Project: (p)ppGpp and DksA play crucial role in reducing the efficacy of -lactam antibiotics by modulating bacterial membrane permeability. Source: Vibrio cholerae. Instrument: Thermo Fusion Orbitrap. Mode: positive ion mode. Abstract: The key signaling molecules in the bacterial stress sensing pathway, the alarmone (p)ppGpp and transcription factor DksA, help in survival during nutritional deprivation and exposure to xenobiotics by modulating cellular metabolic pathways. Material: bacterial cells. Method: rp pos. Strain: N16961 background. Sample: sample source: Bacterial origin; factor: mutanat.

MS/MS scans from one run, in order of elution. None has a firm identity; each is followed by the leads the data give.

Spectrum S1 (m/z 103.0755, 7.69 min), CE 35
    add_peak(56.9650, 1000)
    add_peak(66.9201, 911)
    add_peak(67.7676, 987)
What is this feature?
Best ion formula, uncertain: C5H11O2+. This ion alone may not settle the call. Some main peaks are unassigned, so the spectrum may be mixed.

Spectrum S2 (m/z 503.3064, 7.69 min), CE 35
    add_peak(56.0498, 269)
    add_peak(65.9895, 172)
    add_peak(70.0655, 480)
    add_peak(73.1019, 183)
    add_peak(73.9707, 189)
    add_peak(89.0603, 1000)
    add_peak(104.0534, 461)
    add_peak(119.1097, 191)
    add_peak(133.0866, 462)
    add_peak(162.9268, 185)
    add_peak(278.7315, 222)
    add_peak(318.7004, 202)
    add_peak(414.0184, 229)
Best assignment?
Fragments with one fitting formula: 133.0866 C6H13O3+, 89.0603 C4H9O2+, 73.1019 C5H13+, 70.0655 C4H8N+, 56.0498 C3H6N+. Possible markers: 133.0866 (polyethylene glycol unit), 89.0603 (polyethylene glycol unit), 70.0655 (proline immonium).

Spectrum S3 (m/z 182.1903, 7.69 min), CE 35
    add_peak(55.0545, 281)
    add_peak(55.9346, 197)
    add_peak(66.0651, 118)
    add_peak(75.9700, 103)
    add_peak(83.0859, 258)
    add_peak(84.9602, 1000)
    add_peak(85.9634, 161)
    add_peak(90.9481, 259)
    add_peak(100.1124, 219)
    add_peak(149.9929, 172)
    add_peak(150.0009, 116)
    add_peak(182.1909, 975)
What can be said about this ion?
The ion is C12H24N+. Some main peaks are unassigned, so the spectrum may be mixed.
